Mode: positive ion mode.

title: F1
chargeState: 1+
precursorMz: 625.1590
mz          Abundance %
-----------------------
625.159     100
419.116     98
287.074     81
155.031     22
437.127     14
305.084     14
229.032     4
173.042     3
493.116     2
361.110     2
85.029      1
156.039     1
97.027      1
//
Assigned ions: 437.127 C15H26NaO13+, 419.116 C15H24NaO12+, 287.074 C10H16NaO8+, 155.031 C5H8NaO4+. Likely formula C22H34O19 ([M+Na]+, ion C22H34NaO19+). Class: Organooxygen compounds. It comes off at 381 s.
Structure candidates for C22H34O19 [M+Na]+, most likely first: Ribocitrin, O=C(O)CCC(CC(=O)O)(OC1OC(CO)C(OC2OC(CO)C(O)C2OC2OC(CO)C(O)C2O)C1O)C(=O)O: 46%; O=C(O)CCC(CC(=O)O)(OC1OC(CO)C(OC2OC(CO)C(O)C2O)C1OC1OC(CO)C(O)C1O)C(=O)O: 18%; other: 36%

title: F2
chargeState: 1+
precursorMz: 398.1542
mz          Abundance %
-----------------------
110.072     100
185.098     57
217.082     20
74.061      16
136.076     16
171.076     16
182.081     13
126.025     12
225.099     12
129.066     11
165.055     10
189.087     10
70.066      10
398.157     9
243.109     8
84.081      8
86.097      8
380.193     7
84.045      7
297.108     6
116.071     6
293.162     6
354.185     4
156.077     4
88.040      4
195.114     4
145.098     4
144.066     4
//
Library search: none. No confident formula. Fragments with one fitting formula: 136.076 C8H10NO+, 110.072 C5H8N3+, 74.061 C3H8NO+. It comes off at 393 s.

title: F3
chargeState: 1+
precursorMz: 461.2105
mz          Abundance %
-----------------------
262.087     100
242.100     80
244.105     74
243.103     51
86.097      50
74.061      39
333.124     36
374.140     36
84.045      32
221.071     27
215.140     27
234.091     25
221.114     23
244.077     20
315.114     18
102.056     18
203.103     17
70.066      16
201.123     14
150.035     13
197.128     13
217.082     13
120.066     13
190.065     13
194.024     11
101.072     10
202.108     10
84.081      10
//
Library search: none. No confident formula. Fragments with one fitting formula: 86.097 C5H12N+, 84.045 C4H6NO+, 74.061 C3H8NO+. It comes off at 400 s.

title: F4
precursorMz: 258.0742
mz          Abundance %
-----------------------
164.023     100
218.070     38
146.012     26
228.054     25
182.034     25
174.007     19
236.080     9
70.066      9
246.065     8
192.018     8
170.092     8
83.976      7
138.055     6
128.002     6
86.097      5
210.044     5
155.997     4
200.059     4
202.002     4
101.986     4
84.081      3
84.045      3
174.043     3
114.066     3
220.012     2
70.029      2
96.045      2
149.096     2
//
Likely metal adduct ion. It comes off at 402 s.

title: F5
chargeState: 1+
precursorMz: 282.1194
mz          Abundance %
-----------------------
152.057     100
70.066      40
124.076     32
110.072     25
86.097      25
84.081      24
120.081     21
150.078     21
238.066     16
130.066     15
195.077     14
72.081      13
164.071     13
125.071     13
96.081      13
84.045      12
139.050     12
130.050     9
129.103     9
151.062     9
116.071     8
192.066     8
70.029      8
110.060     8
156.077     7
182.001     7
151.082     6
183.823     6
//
Ion formula probably C11H16N5O4+. It comes off at 395 s.

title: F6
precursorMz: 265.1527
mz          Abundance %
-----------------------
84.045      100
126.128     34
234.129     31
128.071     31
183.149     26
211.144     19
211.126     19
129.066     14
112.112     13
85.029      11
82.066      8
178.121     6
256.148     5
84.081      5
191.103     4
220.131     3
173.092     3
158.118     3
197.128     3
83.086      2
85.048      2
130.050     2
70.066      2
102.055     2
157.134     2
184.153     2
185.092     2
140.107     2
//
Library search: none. No confident formula. Fragments with one fitting formula: 128.071 C6H10NO2+, 126.128 C8H16N+, 84.045 C4H6NO+. It comes off at 386 s.

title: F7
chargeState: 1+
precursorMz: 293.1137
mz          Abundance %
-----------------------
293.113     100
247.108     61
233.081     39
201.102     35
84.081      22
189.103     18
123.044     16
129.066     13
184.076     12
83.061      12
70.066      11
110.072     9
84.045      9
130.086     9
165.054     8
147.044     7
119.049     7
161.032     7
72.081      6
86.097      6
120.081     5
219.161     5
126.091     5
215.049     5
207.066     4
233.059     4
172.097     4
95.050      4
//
Likely formula C14H16N2O5 ([M+H]+, ion C14H17N2O5+). Class: Carboxylic acids and derivatives. It comes off at 396 s.

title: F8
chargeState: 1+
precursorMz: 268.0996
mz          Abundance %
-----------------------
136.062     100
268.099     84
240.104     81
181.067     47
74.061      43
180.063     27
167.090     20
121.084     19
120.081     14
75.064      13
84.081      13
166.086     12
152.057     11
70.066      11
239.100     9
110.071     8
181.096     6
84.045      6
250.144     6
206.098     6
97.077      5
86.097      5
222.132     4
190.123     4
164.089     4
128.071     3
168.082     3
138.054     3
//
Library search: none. No confident formula. Fragments with one fitting formula: 120.081 C8H10N+, 84.081 C5H10N+, 84.045 C4H6NO+. It comes off at 387 s.

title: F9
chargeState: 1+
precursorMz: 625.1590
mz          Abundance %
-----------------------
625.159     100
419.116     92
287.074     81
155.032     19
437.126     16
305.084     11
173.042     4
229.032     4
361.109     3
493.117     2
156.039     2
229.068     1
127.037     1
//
Fragment formulas: 437.126 C15H26NaO13+, 419.116 C15H24NaO12+, 305.084 C10H18NaO9+, 287.074 C10H16NaO8+, 173.042 C5H10NaO5+, 155.032 C5H8NaO4+. Likely formula C22H34O19 ([M+Na]+, ion C22H34NaO19+). Class: Organooxygen compounds. It comes off at 406 s.
Structure candidates for C22H34O19 [M+Na]+, most likely first: Ribocitrin, O=C(O)CCC(CC(=O)O)(OC1OC(CO)C(OC2OC(CO)C(O)C2OC2OC(CO)C(O)C2O)C1O)C(=O)O: 46%; O=C(O)CCC(CC(=O)O)(OC1OC(CO)C(OC2OC(CO)C(O)C2O)C1OC1OC(CO)C(O)C1O)C(=O)O: 18%; other: 36%

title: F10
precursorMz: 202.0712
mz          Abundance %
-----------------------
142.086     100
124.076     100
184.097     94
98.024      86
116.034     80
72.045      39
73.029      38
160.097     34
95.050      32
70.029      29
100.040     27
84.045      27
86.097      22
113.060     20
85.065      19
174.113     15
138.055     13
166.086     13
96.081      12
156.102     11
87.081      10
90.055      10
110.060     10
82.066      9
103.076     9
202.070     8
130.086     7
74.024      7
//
Ion formula probably C8H12NO5+. It comes off at 396 s.

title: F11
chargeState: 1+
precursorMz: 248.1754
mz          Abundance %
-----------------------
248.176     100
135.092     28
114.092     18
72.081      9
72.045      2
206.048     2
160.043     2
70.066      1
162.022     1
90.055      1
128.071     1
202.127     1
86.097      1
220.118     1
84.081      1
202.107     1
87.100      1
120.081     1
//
Peaks explained: 135.092 C8H11N2+, 114.092 C6H12NO+, 72.081 C4H10N+. Ion formula probably C14H22N3O+. It comes off at 399 s.

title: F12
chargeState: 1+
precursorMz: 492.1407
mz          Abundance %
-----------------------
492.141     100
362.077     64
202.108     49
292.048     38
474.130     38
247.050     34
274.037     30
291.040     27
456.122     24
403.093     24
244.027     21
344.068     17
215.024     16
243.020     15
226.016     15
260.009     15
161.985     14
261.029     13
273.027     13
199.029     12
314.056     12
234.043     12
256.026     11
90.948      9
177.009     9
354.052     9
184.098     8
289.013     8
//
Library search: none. No confident formula. It comes off at 400 s.

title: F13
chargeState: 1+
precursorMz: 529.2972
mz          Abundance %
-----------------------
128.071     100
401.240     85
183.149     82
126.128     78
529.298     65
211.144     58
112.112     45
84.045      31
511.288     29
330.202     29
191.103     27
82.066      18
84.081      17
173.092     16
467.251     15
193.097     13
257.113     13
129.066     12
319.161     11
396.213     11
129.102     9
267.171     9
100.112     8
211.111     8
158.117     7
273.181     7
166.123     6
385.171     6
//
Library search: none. Candidate ion formulas, none certain: C23H41N6O8+, score 0.29. Precursor loses H2O to 511.288. Fragments with one fitting formula: 128.071 C6H10NO2+, 126.128 C8H16N+, 112.112 C7H14N+. It comes off at 394 s.

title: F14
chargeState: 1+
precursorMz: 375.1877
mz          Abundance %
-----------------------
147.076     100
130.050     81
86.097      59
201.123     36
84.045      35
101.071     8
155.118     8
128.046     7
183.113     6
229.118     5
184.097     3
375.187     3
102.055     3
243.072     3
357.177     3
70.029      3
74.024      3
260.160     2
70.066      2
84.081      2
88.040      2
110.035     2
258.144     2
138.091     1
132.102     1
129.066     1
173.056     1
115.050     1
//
Main product ions: 147.076 C5H11N2O3+, 130.050 C5H8NO3+, 86.097 C5H12N+. Tentatively Asp-Ile-Gln, CCC(C)C(NC(=O)C(N)CC(=O)O)C(=O)NC(CCC(N)=O)C(=O)O or a related isomer (C15H26N4O7, [M+H]+). Class: Polypeptides. It comes off at 382 s.
Structure candidates for C15H26N4O7 [M+H]+, most likely first: Asp-Ile-Gln, CCC(C)C(NC(=O)C(N)CC(=O)O)C(=O)NC(CCC(N)=O)C(=O)O: 37%; other: 63%

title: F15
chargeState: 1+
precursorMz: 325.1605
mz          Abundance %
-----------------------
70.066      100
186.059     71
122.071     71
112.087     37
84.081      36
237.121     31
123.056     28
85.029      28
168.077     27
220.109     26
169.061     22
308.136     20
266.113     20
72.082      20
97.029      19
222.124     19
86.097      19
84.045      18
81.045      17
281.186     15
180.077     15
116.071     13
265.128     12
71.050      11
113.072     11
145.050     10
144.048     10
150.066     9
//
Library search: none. No confident formula. Precursor loses NH3 to 308.136. Fragments with one fitting formula: 122.071 C6H8N3+, 112.087 C5H10N3+, 84.081 C5H10N+. It comes off at 389 s.

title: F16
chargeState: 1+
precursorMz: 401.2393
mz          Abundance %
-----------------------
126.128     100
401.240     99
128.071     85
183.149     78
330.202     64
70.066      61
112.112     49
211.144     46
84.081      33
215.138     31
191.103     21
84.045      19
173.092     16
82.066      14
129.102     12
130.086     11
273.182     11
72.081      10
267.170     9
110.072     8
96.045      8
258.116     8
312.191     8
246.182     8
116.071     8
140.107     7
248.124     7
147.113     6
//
Ion formula probably C18H33N4O6+. It comes off at 384 s.

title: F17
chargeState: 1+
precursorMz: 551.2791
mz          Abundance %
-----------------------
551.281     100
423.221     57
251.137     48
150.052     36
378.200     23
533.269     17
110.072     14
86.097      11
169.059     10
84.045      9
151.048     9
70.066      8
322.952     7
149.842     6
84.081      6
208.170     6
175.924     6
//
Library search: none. No confident formula. Precursor loses H2O to 533.269. Fragments with one fitting formula: 110.072 C5H8N3+, 84.045 C4H6NO+, 70.066 C4H8N+. It comes off at 393 s.

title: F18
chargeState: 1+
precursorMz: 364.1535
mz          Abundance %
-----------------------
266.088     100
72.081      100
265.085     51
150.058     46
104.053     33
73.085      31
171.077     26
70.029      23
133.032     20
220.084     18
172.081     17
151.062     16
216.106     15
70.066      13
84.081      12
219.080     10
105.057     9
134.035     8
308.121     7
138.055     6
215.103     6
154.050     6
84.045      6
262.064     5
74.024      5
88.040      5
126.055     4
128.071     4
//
Fragment formulas: 265.085 C9H17N2O5S+, 150.058 C5H12NO2S+, 104.053 C4H10NS+, 72.081 C4H10N+. Composition C14H26N3O6S+; not identified further. It comes off at 392 s.

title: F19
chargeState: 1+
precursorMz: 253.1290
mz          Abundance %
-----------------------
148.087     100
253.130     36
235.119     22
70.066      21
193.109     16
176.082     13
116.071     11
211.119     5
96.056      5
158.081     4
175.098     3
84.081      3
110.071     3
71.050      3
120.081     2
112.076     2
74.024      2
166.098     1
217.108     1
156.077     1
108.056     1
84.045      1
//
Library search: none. Candidate ion formulas, none certain: C11H17N4O3+, score 0.76. Top candidate: [M+H]+ of C11H16N4O3. Under C11H17N4O3+: main product ions: 235.119 C11H15N4O2+, 193.109 C9H13N4O+, 148.087 C8H10N3+, 70.066 C4H8N+. Precursor loses H2O to 235.119, C2H4O2 to 193.109. It comes off at 405 s.

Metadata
Organism or sample type: Streptomyces pratensis
MS platform: Q Exactive
Sample: extract: PBS; medium: SY; genotype: wild type
Dataset: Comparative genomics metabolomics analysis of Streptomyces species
